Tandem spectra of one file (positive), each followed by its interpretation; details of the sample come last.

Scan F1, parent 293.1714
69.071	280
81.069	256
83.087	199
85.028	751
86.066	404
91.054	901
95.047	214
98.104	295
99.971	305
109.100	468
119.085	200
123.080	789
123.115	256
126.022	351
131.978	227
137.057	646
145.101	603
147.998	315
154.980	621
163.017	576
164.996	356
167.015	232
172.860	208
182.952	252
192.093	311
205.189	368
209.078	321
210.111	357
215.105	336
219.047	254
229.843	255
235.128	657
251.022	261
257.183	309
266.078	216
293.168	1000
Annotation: Fragments with one fitting formula: 85.028 C4H5O2+, 69.071 C5H9+. Tentative formulas, best first: C12H25N2O6+ 0.19.

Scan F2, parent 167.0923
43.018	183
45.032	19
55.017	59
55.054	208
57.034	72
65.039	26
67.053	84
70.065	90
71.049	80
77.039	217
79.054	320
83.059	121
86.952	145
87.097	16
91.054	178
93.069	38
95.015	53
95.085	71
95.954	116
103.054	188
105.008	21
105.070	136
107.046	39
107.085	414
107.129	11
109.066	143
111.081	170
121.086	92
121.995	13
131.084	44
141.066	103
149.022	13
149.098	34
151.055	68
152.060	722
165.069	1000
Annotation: Fragments with one fitting formula: 121.086 C5H13O3+, 107.085 C8H11+, 105.070 C8H9+, 95.085 C7H11+, 91.054 C7H7+, 70.065 C4H8N+.

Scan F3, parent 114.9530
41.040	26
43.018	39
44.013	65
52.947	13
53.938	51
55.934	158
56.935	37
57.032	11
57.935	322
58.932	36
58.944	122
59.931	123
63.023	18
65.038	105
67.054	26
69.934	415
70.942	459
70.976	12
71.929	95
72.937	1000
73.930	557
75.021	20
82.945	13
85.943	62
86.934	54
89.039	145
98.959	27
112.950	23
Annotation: Likely inorganic or metal-containing ion.

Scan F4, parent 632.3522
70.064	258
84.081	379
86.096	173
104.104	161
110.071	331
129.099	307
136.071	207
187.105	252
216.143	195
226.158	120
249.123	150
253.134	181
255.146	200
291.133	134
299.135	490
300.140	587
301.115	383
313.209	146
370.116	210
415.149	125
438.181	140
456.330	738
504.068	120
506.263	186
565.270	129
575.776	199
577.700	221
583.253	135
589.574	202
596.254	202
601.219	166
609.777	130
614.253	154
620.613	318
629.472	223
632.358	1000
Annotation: Fragments with one fitting formula: 110.071 C5H8N3+, 86.096 C5H12N+, 84.081 C5H10N+.

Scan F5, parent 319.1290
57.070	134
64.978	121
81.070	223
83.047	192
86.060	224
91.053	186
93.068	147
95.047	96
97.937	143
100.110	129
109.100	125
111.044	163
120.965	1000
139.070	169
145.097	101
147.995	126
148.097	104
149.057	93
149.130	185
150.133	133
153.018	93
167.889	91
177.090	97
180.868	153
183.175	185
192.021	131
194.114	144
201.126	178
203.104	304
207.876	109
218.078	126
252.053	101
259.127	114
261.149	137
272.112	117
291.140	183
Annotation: Fragments with one fitting formula: 148.097 C6H14NO3+, 145.097 C6H13N2O2+, 86.060 C4H8NO+, 81.070 C6H9+, 57.070 C4H9+.

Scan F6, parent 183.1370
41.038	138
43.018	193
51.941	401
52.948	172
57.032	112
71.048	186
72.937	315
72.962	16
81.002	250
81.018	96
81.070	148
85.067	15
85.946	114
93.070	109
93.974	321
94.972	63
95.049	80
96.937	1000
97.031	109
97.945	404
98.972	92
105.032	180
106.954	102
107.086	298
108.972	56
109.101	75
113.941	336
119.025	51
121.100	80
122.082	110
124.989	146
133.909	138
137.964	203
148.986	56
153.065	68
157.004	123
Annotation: Fragments with one fitting formula: 109.101 C8H13+, 107.086 C8H11+, 93.070 C7H9+, 81.070 C6H9+, 43.018 C2H3O+, 41.038 C3H5+.

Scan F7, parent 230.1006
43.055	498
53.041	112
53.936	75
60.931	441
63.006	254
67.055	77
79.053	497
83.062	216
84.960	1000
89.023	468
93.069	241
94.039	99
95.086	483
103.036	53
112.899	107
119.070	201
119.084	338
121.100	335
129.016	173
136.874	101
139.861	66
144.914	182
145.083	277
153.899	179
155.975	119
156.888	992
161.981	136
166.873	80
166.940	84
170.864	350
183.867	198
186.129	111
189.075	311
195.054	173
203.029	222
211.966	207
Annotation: Fragments with one fitting formula: 119.070 C5H11O3+, 95.086 C7H11+, 89.023 C3H5O3+, 43.055 C3H7+.

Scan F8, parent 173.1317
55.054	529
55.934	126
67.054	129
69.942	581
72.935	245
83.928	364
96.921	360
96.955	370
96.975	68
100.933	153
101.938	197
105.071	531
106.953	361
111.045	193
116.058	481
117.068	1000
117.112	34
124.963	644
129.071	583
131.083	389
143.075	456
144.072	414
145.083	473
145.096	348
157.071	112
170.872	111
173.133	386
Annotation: Tentative composition C13H17+. This spectrum alone may not be enough to confirm it. Much of the strong signal is not assigned to this ion.

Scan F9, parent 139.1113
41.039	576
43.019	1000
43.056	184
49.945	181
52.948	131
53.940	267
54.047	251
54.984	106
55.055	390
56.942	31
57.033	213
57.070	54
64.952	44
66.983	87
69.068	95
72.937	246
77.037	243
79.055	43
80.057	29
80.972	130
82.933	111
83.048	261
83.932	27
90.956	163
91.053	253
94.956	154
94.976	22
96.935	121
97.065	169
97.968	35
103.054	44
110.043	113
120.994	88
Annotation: The ion is C9H15O+.

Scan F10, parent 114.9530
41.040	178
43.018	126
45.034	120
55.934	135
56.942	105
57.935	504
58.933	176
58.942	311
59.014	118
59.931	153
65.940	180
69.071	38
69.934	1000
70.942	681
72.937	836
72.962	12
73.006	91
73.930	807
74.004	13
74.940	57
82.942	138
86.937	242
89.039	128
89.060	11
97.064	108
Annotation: Likely inorganic or metal-containing ion.

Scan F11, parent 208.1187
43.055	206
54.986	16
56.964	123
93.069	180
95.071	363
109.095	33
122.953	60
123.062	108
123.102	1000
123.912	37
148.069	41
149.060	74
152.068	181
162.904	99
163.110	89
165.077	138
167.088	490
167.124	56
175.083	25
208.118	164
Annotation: Fragments with one fitting formula: 43.055 C3H7+.

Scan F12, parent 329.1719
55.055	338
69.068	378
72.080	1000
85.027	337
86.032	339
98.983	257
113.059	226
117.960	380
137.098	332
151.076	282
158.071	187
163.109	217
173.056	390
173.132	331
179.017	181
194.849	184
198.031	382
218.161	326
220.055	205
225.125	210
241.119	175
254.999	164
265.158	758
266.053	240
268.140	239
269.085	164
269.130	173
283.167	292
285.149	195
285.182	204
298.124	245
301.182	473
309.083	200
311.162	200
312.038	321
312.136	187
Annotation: Losses from the precursor: H2O to 311.162, CO2 to 285.182, CH2O2 to 283.167. Fragments with one fitting formula: 72.080 C4H10N+, 55.055 C4H7+.

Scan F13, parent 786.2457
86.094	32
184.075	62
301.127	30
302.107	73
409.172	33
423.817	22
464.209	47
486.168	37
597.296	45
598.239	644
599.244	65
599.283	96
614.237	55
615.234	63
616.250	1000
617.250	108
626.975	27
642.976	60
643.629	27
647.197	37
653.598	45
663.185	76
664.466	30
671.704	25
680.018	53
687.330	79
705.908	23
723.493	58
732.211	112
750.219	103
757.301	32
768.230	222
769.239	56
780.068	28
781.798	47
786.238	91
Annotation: Losses from the precursor: H2O to 768.230, 3 H2O to 732.211.

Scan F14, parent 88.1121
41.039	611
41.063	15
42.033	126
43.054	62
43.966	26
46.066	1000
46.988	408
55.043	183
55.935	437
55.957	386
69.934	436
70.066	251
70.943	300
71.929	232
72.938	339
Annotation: C5H14N+; most likely C5H13N as [M+H]+. No structure assigned. Much of the strong signal is not assigned to this ion.

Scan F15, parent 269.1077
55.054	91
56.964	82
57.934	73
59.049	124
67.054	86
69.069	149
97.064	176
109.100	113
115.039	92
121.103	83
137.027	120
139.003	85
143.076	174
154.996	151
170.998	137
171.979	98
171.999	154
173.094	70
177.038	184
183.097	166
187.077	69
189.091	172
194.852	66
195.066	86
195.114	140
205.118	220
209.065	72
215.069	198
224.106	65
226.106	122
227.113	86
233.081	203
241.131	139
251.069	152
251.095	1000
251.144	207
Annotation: Fragments with one fitting formula: 69.069 C5H9+, 67.054 C5H7+, 59.049 C3H7O+, 55.054 C4H7+.

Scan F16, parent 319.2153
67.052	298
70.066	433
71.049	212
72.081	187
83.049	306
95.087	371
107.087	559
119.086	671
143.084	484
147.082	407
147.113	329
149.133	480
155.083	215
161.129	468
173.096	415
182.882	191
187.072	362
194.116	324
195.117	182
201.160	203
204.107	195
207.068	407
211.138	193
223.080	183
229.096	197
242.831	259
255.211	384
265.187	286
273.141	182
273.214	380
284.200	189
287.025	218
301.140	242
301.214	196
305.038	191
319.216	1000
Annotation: Fragments with one fitting formula: 149.133 C11H17+, 119.086 C9H11+, 72.081 C4H10N+.

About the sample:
Species: Homo sapiens
Mass spectrometer: 6545 Q-TOF LC/MS
Study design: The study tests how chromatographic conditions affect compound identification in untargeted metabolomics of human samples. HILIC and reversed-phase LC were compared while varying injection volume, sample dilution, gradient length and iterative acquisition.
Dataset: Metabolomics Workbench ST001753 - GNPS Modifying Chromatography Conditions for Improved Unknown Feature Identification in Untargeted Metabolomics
Keywords: GNPS
Accession: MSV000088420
